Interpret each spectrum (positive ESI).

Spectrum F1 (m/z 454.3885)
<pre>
• 81.070: 20 "C6H9+"
• 93.070: 6 "C7H9+"
• 95.086: 16 "C7H11+"
• 107.086: 9 "C8H11+"
• 109.101: 23 "C8H13+"
• 121.101: 9 "C9H13+"
• 123.117: 6 "C9H15+"
• 133.101: 7 "C10H13+"
• 135.117: 12 "C10H15+"
• 147.117: 9 "C11H15+"
• 149.133: 11 "C11H17+"
• 159.117: 6 "C12H15+"
• 161.133: 9 "C12H17+"
• 163.148: 8 "C12H19+"
• 175.148: 7 "C13H19+"
• 189.164: 5 "C14H21+"
• 201.164: 6 "C15H21+"
• 203.179: 7 "C15H23+"
• 215.179: 11 "C16H23+"
• 229.195: 6 "C17H25+"
• 255.210: 13
• 257.226: 6
• 273.222: 6
• 283.241: 6
• 365.321: 23 "C27H41+ loss of H11NO4"
• 383.331: 100 "C27H43O+ loss of H9NO3"
• 384.335: 13
• 401.342: 19 "C27H45O2+ loss of 2 H2O + NH3"
</pre>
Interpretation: [M+NH4]+ of C27H48O4; probably 5beta-cholestane-3alpha,7alpha,12alpha,26-tetrol, CC(CO)CCCC(C)C1CCC2C3C(O)CC4CC(O)CCC4(C)C3CC(O)C12C or a near isomer. Likely class: Steroids and steroid derivatives. Estimated probability 0.86. Elutes at 5.9 min.
Chance of each structure for C27H48O4 [M+NH4]+: Cholestane-3,7,12,25-tetrol, CC(CCCC(C)(C)O)C1CCC2C3C(O)CC4CC(O)CCC4(C)C3CC(O)C12C (0.11) | 5beta-cholestane-3alpha,7alpha,12alpha,26-tetrol, CC(CO)CCCC(C)C1CCC2C3C(O)CC4CC(O)CCC4(C)C3CC(O)C12C (0.08) | 5beta-cholestane-3alpha,7alpha,12alpha,24-tetrol, CC(C)C(O)CCC(C)C1CCC2C3C(O)CC4CC(O)CCC4(C)C3CC(O)C12C (0.05) | 5beta-Cholestane-3alpha,7alpha,12alpha,23-tetrol, CC(C)CC(O)CC(C)C1CCC2C3C(O)CC4CC(O)CCC4(C)C3CC(O)C12C (0.03) | not listed (0.73)

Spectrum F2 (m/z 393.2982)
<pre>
• 57.070: 8 "C4H9+"
• 71.086: 9 "C5H11+"
• 81.070: 15 "C6H9+"
• 93.070: 7 "C7H9+"
• 95.085: 14 "C7H11+"
• 107.086: 11 "C8H11+"
• 109.101: 10 "C8H13+"
• 119.085: 7 "C9H11+"
• 121.101: 10 "C9H13+"
• 133.101: 6 "C10H13+"
• 135.117: 14 "C10H15+"
• 147.117: 10 "C11H15+"
• 149.023: 42 "C8H5O3+"
• 149.132: 11 "C11H17+"
• 150.027: 24
• 161.133: 11 "C12H17+"
• 163.148: 8 "C12H19+"
• 175.148: 11 "C13H19+"
• 195.138: 8 "C12H19O2+"
• 201.163: 7 "C15H21+"
• 215.179: 14 "C16H23+"
• 221.153: 8 "C14H21O2+"
• 243.210: 6 "C18H27+"
• 247.169: 8 "C16H23O2+"
• 321.256: 6 "C24H33+ loss of H8O4"
• 339.269: 11 "C24H35O+ loss of 3 H2O"
• 357.279: 100 "C24H37O2+ loss of 2 H2O"
• 358.282: 36
</pre>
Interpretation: Likely formula C24H40O4 ([M+H]+, ion C24H41O4+). Estimated probability 0.91. Elutes at 5.7 min.
Chance of each structure: Hyodeoxycholic acid, CC(CCC(=O)O)C1CCC2C3CC(O)C4CC(O)CCC4(C)C3CCC12C as [M+H]+ (0.07) | 1beta,3alpha-Dihydroxy-5beta-cholan-24-oic Acid, CC(CCC(=O)O)C1CCC2C3CCC4CC(O)CC(O)C4(C)C3CCC12C as [M+H]+ (0.06) | Deoxycholic acid, CC(CCC(=O)O)C1CCC2C3CCC4CC(O)CCC4(C)C3CC(O)C12C as [M+H]+ (0.06) | CC(CCC(=O)O)C1CCC(C)C2C(O)CC3CC(O)CCC3(C)C2CC(O)C1 as [M+H-H2O]+ (0.06) | CC(CCC(=O)O)C1CCC2C3CCC4CC(O)CCC4(C)C3C(O)CC12C as [M+H]+ (0.05) | not listed (0.70)

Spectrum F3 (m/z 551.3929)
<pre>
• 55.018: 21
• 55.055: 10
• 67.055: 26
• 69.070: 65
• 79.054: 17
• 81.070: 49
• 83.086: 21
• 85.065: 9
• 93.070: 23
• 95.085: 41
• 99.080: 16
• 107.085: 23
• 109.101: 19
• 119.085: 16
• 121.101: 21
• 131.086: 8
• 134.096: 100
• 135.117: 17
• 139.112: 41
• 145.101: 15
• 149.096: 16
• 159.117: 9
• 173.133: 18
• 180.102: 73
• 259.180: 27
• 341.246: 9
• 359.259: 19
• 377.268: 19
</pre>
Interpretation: By mass alone: 173.133 C13H17+, 159.117 C12H15+, 145.101 C11H13+, 139.112 C9H15O+, 135.117 C10H15+, 134.096 C9H12N+, 131.086 C10H11+, 121.101 C9H13+, 119.085 C9H11+, 109.101 C8H13+, 107.085 C8H11+, 95.085 C7H11+, 93.070 C7H9+, 83.086 C6H11+, 81.070 C6H9+, 79.054 C6H7+, 69.070 C5H9+, 67.055 C5H7+, 55.055 C4H7+, 55.018 C3H3O+. No confident formula. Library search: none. Elutes at 5.9 min.

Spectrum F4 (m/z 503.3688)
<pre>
• 55.055: 1 "C4H7+"
• 69.070: 3 "C5H9+"
• 71.050: 1 "C4H7O+"
• 81.070: 4 "C6H9+"
• 83.086: 1 "C6H11+"
• 93.070: 2 "C7H9+"
• 95.049: 1 "C6H7O+"
• 95.086: 4 "C7H11+"
• 97.065: 1 "C6H9O+"
• 105.070: 2 "C8H9+"
• 107.086: 2 "C8H11+"
• 109.101: 3 "C8H13+"
• 121.102: 1 "C9H13+"
• 123.117: 1 "C9H15+"
• 133.102: 1 "C10H13+"
• 135.081: 1 "C9H11O+"
• 145.103: 1
• 147.117: 1 "C11H15+"
• 159.117: 1 "C12H15+"
• 161.133: 1 "C12H17+"
• 187.149: 2 "C14H19+"
• 202.018: 2
• 266.283: 11
• 435.249: 3
• 449.310: 1
• 467.316: 1
• 485.321: 4
• 503.374: 100 "C29H52NaO5+ precursor"
</pre>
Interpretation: Best ion formula, uncertain: C29H52NaO5+. A better scan would help confirm this. Estimated probability 0.64. Elutes at 5.8 min.

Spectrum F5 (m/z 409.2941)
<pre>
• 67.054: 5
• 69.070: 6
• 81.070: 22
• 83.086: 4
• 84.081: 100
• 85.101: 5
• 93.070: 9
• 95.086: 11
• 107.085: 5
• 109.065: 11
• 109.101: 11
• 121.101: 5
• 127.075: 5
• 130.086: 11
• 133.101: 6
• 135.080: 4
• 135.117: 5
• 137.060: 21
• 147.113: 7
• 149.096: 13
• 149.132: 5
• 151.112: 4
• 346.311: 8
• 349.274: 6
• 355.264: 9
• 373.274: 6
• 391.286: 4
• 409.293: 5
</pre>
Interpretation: By mass alone: 149.096 C10H13O+, 147.113 C6H15N2O2+, 135.117 C10H15+, 133.101 C10H13+, 130.086 C6H12NO2+, 121.101 C9H13+, 109.101 C8H13+, 109.065 C7H9O+, 107.085 C8H11+, 95.086 C7H11+, 93.070 C7H9+, 84.081 C5H10N+, 81.070 C6H9+, 69.070 C5H9+, 67.054 C5H7+. Often a marker: 84.081 (lysine or pipecolate immonium); isomers are possible. No confident formula. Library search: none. Elutes at 5.9 min.

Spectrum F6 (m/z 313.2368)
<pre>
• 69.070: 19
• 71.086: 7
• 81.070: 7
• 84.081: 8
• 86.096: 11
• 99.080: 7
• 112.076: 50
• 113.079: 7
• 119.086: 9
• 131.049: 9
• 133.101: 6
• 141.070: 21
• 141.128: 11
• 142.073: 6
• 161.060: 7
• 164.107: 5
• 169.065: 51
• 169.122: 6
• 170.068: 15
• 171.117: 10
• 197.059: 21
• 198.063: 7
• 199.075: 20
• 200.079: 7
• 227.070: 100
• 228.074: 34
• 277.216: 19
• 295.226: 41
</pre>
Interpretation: Neutral losses: H2O to 295.226, 2 H2O to 277.216. By mass alone: 141.128 C9H17O+, 99.080 C6H11O+, 86.096 C5H12N+, 84.081 C5H10N+, 81.070 C6H9+, 71.086 C5H11+, 69.070 C5H9+. No confident formula. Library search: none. Elutes at 5.8 min.

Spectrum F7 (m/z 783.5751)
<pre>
• 81.070: 6 "C6H9+"
• 95.086: 5 "C7H11+"
• 107.085: 7 "C8H11+"
• 109.101: 5 "C8H13+"
• 121.101: 6 "C9H13+"
• 135.117: 8 "C10H15+"
• 147.117: 8 "C11H15+"
• 159.117: 4 "C12H15+"
• 161.132: 7 "C12H17+"
• 175.148: 6 "C13H19+"
• 195.138: 5 "C12H19O2+"
• 213.164: 5 "C16H21+"
• 215.180: 8 "C16H23+"
• 221.154: 6 "C14H21O2+"
• 247.169: 6 "C16H23O2+"
• 319.241: 6 "C24H31+"
• 320.244: 4
• 321.257: 6 "C24H33+"
• 337.252: 26 "C24H33O+"
• 338.255: 19
• 339.267: 15 "C24H35O+"
• 355.263: 62 "C24H35O2+"
• 356.267: 46
• 357.278: 100 "C24H37O2+"
• 358.282: 10
• 373.274: 25 "C24H37O3+"
• 374.277: 17
• 375.282: 5
</pre>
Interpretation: Best ion formula, uncertain: C48H79O8+. Estimated probability 0.58. Elutes at 5.8 min.
Chance of each structure for C48H78O8 [M+H]+: CC(CCC(=O)O)C1CCC2C3C(O)CC4CC(OC(=O)CCC(C)C5CCC6C7C(O)CC8CC(O)CCC8(C)C7CC(O)C56C)CCC4(C)C3CCC12C (0.08) | CC(CCC(=O)OC1CCC2(C)C(C1)CC(O)C1C2CC(O)C2(C)C(C(C)CCC(=O)O)CCC12)C1CCC2C3CCC4CC(O)CCC4(C)C3CC(O)C12C (0.03) | not listed (0.89)

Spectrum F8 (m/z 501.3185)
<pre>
• 67.055: 4 "C5H7+"
• 69.070: 4 "C5H9+"
• 81.070: 15 "C6H9+"
• 83.086: 4 "C6H11+"
• 85.065: 3 "C5H9O+"
• 93.070: 10 "C7H9+"
• 95.086: 19 "C7H11+"
• 99.080: 4 "C6H11O+"
• 105.070: 4 "C8H9+"
• 107.086: 6 "C8H11+"
• 109.101: 6 "C8H13+"
• 119.086: 6 "C9H11+"
• 121.102: 6 "C9H13+"
• 123.117: 6 "C9H15+"
• 131.086: 3 "C10H11+"
• 133.101: 6 "C10H13+"
• 135.117: 6 "C10H15+"
• 147.081: 3 "C10H11O+"
• 159.117: 4 "C12H15+"
• 161.132: 6 "C12H17+"
• 187.037: 6 "C9H8NaO3+"
• 261.223: 3
• 278.149: 3
• 337.272: 34 "C19H38NaO3+"
• 447.349: 3
• 459.342: 20
• 460.349: 14
• 501.318: 100 "C28H46NaO6+ precursor"
</pre>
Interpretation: Best ion formula, uncertain: C28H46NaO6+. This ion alone may not settle the call. Estimated probability 0.62. Elutes at 5.8 min.

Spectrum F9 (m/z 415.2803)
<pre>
• 81.070: 2 "C6H9+"
• 93.070: 1 "C7H9+"
• 95.085: 2 "C7H11+"
• 105.070: 1 "C8H9+"
• 107.085: 1 "C8H11+"
• 109.101: 2 "C8H13+"
• 119.085: 3 "C9H11+"
• 121.101: 2 "C9H13+"
• 133.101: 1 "C10H13+"
• 135.117: 2 "C10H15+"
• 147.117: 2 "C11H15+"
• 149.132: 2 "C11H17+"
• 161.133: 2 "C12H17+"
• 163.148: 1 "C12H19+"
• 175.148: 1 "C13H19+"
• 187.148: 1 "C14H19+"
• 189.163: 1 "C14H21+"
• 195.138: 1 "C12H19O2+"
• 201.163: 1 "C15H21+"
• 215.179: 2 "C16H23+"
• 221.154: 1 "C14H21O2+"
• 229.195: 1 "C17H25+"
• 243.210: 1 "C18H27+"
• 247.171: 1
• 261.185: 1 "C17H25O2+"
• 339.269: 2 "C24H35O+ loss of H5NaO3"
• 357.279: 13 "C24H37O2+ loss of H3NaO2"
• 415.282: 100 "C24H40NaO4+ precursor"
</pre>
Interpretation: [M+Na]+ of C24H40O4; probably ChenoDeoxyCholic acid, CC(CCC(=O)O)C1CCC2C3C(O)CC4CC(O)CCC4(C)C3CCC12C or a near isomer. Estimated probability 0.85. Elutes at 5.7 min.
Chance of each structure for C24H40O4 [M+Na]+: Deoxycholic acid, CC(CCC(=O)O)C1CCC2C3CCC4CC(O)CCC4(C)C3CC(O)C12C (0.30) | CC(CCC(=O)O)C1CCC2C3CCC4CC(O)CCC4(C)C3C(O)CC12C (0.07) | ChenoDeoxyCholic acid, CC(CCC(=O)O)C1CCC2C3C(O)CC4CC(O)CCC4(C)C3CCC12C (0.07) | not listed (0.56)

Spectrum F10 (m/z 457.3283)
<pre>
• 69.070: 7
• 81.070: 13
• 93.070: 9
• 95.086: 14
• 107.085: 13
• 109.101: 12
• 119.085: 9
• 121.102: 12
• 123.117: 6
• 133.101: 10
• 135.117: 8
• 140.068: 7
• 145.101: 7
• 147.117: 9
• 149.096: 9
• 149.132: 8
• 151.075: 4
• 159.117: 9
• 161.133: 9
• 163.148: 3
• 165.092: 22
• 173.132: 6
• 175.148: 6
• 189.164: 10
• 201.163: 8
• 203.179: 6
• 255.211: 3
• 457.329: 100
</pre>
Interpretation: By mass alone: 173.132 C13H17+, 165.092 C10H13O2+, 163.148 C12H19+, 161.133 C12H17+, 159.117 C12H15+, 149.132 C11H17+, 149.096 C10H13O+, 147.117 C11H15+, 145.101 C11H13+, 135.117 C10H15+, 133.101 C10H13+, 123.117 C9H15+, 121.102 C9H13+, 119.085 C9H11+, 109.101 C8H13+, 107.085 C8H11+, 95.086 C7H11+, 93.070 C7H9+, 81.070 C6H9+, 69.070 C5H9+. Tentative formulas, best first: C24H45N2O6+, score 0.30. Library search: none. Elutes at 5.9 min.

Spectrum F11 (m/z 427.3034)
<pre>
• 67.055: 11 "C5H7+"
• 69.070: 12 "C5H9+"
• 81.070: 21 "C6H9+"
• 85.101: 14 "C6H13+"
• 93.070: 16 "C7H9+"
• 95.085: 25 "C7H11+"
• 105.070: 10 "C8H9+"
• 107.085: 14 "C8H11+"
• 109.101: 21 "C8H13+"
• 113.096: 12 "C7H13O+"
• 119.085: 11 "C9H11+"
• 121.101: 14 "C9H13+"
• 123.117: 9 "C9H15+"
• 126.055: 11
• 133.101: 13 "C10H13+"
• 135.117: 10 "C10H15+"
• 145.101: 10 "C11H13+"
• 147.116: 12 "C11H15+"
• 149.096: 100 "C10H13O+"
• 149.132: 8 "C11H17+"
• 161.132: 12 "C12H17+"
• 165.091: 15 "C10H13O2+"
• 215.180: 9 "C16H23+"
• 261.185: 15
• 307.262: 9 "C20H35O2+"
• 355.265: 10 "C24H35O2+ loss of H8O4"
• 373.274: 8 "C24H37O3+ loss of 3 H2O"
• 409.298: 10
</pre>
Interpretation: Best ion formula, uncertain: C24H43O6+. This ion alone may not settle the call. Estimated probability 0.55. Elutes at 5.8 min.

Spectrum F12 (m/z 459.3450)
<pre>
• 69.070: 5 "C5H9+"
• 81.070: 9 "C6H9+"
• 83.086: 2 "C6H11+"
• 93.070: 6 "C7H9+"
• 95.086: 11 "C7H11+"
• 99.081: 2 "C6H11O+"
• 105.070: 5 "C8H9+"
• 107.085: 9 "C8H11+"
• 109.101: 6 "C8H13+"
• 119.086: 7 "C9H11+"
• 121.102: 5 "C9H13+"
• 123.044: 3 "C7H7O2+"
• 123.117: 5 "C9H15+"
• 133.102: 5 "C10H13+"
• 135.117: 2 "C10H15+"
• 147.117: 2 "C11H15+"
• 149.096: 8 "C10H13O+"
• 157.101: 2 "C12H13+"
• 161.133: 4 "C12H17+"
• 165.091: 9 "C10H13O2+"
• 173.133: 2 "C13H17+"
• 175.149: 2 "C13H19+"
• 177.164: 10 "C13H21+"
• 189.164: 7 "C14H21+"
• 191.180: 2 "C14H23+"
• 201.164: 3 "C15H21+"
• 203.180: 3 "C15H23+"
• 459.345: 100 "C29H47O4+ precursor"
</pre>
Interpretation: Likely formula C29H46O4 ([M+H]+, ion C29H47O4+). Estimated probability 0.76. Elutes at 5.8 min.

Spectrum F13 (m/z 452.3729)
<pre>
• 79.054: 13 "C6H7+"
• 81.070: 44 "C6H9+"
• 93.070: 22 "C7H9+"
• 95.086: 29 "C7H11+"
• 99.080: 15 "C6H11O+"
• 107.085: 22 "C8H11+"
• 109.101: 34 "C8H13+"
• 119.085: 15 "C9H11+"
• 121.101: 15 "C9H13+"
• 123.080: 10 "C8H11O+"
• 133.101: 20 "C10H13+"
• 135.117: 35 "C10H15+"
• 145.101: 15 "C11H13+"
• 147.116: 15 "C11H15+"
• 149.132: 13 "C11H17+"
• 157.101: 10 "C12H13+"
• 159.117: 19 "C12H15+"
• 161.132: 16 "C12H17+"
• 195.138: 10 "C12H19O2+"
• 213.163: 10 "C16H21+"
• 253.195: 12
• 255.210: 12
• 271.205: 12
• 363.305: 16 "C27H39+ loss of H11NO4"
• 381.315: 65 "C27H41O+ loss of H9NO3"
• 382.319: 11
• 399.327: 100 "C27H43O2+ loss of 2 H2O + NH3"
• 400.329: 14
</pre>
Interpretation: Likely formula C27H46O4 ([M+NH4]+, ion C27H50NO4+). Likely class: Steroids and steroid derivatives. Estimated probability 0.94. Elutes at 5.9 min.
Chance of each structure for C27H46O4 [M+NH4]+: 3alpha,7alpha,12alpha-trihydroxy-5beta-cholestan-26-al, CC(C=O)CCCC(C)C1CCC2C3C(O)CC4CC(O)CCC4(C)C3CC(O)C12C (0.12) | 5-Cholestene-3beta,7alpha,12alpha,25-tetrol, CC(CCCC(C)(C)O)C1CCC2C3C(O)C=C4CC(O)CCC4(C)C3CC(O)C12C (0.04) | CC(CCC(O)C(C)(C)O)C1CCC2C3C(O)CC4CC(=O)CCC4(C)C3CCC12C (0.03) | not listed (0.81)

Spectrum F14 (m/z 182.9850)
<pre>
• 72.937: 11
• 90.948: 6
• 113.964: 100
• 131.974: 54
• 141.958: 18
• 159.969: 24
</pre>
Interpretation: Reads as inorganic or metal-containing ion. Estimated probability 0.80. Elutes at 5.7 min.

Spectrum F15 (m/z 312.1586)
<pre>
• 69.070: 14 "C5H9+"
• 84.081: 6 "C5H10N+ tetrahydropyridinium (piperidine type)"
• 86.096: 6 "C5H12N+ from *N1CCCCC1"
• 112.076: 44 "C6H10NO+ from *C(=O)N1CCCCC1"
• 131.049: 7 "C9H7O+"
• 141.070: 17 "C11H9+"
• 161.060: 5 "C10H9O2+"
• 164.107: 6 "C10H14NO+ from *C=CC=CC(=O)N1CCCCC1"
• 169.065: 47 "C12H9O+"
• 197.060: 18 "C13H9O2+"
• 199.075: 20 "C13H11O2+ from *C=CC=CC=Cc1ccc2c(c1)OCO2"
• 227.070: 100 "C14H11O3+ from *C(=O)C=CC=CC=Cc1ccc2c(c1)OCO2"
• 228.074: 6
• 312.158: 20 "C19H22NO3+ precursor"
</pre>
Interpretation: Likely Piperettine, O=C(C=CC=CC=Cc1ccc2c(c1)OCO2)N1CCCCC1 (C19H21NO3, [M+H]+). Estimated probability 0.72. Elutes at 5.8 min.
Chance of each structure for C19H21NO3 [M+H]+: Piperettine, O=C(C=CC=CC=Cc1ccc2c(c1)OCO2)N1CCCCC1 (0.72) | not listed (0.28)

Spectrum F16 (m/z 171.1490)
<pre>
• 55.055: 5 "C4H7+"
• 72.045: 50 "C3H6NO+ loss of C6H13N"
• 83.086: 17 "C6H11+ from *C1CCCCC1"
• 88.953: 24
• 89.071: 71 "C3H9N2O+ loss of C6H10"
• 106.963: 6
• 109.101: 5 "C8H13+ loss of CH6N2O"
• 130.966: 8
• 137.096: 8
• 148.977: 23
• 154.123: 25 "C9H16NO+ loss of NH3"
• 171.149: 100 "C9H19N2O+ precursor"
</pre>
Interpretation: Likely 3-Cyclohexyl-1,1-dimethylurea, CN(C)C(=O)NC1CCCCC1 (C9H18N2O, [M+H]+). Estimated probability 0.72. Elutes at 5.9 min.
Chance of each structure for C9H18N2O [M+H]+: 3-Cyclohexyl-1,1-dimethylurea, CN(C)C(=O)NC1CCCCC1 (0.72) | not listed (0.28)

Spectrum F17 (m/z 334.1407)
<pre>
• 55.055: 2 "C4H7+"
• 61.045: 2
• 67.055: 4 "C5H7+"
• 68.897: 2
• 69.070: 3 "C5H9+"
• 81.070: 5 "C6H9+"
• 83.086: 4 "C6H11+"
• 95.085: 4 "C7H11+"
• 97.101: 3 "C7H13+"
• 107.086: 5 "C8H11+"
• 109.101: 3 "C8H13+"
• 119.086: 2 "C9H11+"
• 133.101: 2 "C10H13+"
• 149.060: 2 "C9H9O2+"
• 150.063: 4
• 161.931: 2
• 175.148: 2 "C13H19+"
• 196.162: 2
• 260.123: 2
• 299.259: 2
• 315.237: 2
• 334.141: 100 "C19H21NNaO3+ precursor"
</pre>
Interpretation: [M+Na]+ of C19H21NO3; best candidate, uncertain: Piperettine, O=C(C=CC=CC=Cc1ccc2c(c1)OCO2)N1CCCCC1. Likely class: Benzodioxoles. This ion alone may not settle the call. Estimated probability 0.67. Elutes at 5.8 min.

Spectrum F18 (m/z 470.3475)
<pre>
• 67.055: 23 "C5H7+"
• 69.070: 38 "C5H9+"
• 71.086: 24 "C5H11+"
• 79.054: 34 "C6H7+"
• 81.070: 43 "C6H9+"
• 93.070: 62 "C7H9+"
• 95.085: 43 "C7H11+"
• 107.049: 28 "C7H7O+"
• 107.085: 36 "C8H11+"
• 109.101: 24 "C8H13+"
• 121.101: 30 "C9H13+"
• 123.080: 33 "C8H11O+"
• 125.060: 22 "C7H9O2+"
• 133.101: 29 "C10H13+"
• 135.081: 25 "C9H11O+"
• 135.117: 100 "C10H15+"
• 149.132: 26 "C11H17+"
• 159.117: 30 "C12H15+"
• 163.148: 34 "C12H19+"
• 177.127: 46 "C12H17O+"
• 187.148: 23 "C14H19+"
• 195.138: 33 "C12H19O2+"
• 205.159: 36 "C14H21O+"
• 223.169: 56 "C14H23O2+"
• 261.185: 29
• 285.184: 40
• 417.299: 24 "C26H41O4+ loss of 2 H2O + NH3"
• 435.311: 25 "C26H43O5+ loss of H2O + NH3"
</pre>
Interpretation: Best ion formula, uncertain: C26H48NO6+. This ion alone may not settle the call. Estimated probability 0.72. Elutes at 5.8 min.

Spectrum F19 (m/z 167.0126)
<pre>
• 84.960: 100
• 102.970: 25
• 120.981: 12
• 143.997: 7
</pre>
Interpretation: Reads as inorganic or metal-containing ion. Estimated probability 0.80. Elutes at 5.9 min.

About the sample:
Organism or sample type: Homo sapiens
Instrument: Q Exactive
Material: stool
Method: C18 RP UHPLC positive, Q Exactive
Treatment: stored dry (no buffer)
Title: Neurogerm Core buffer-stored samples.
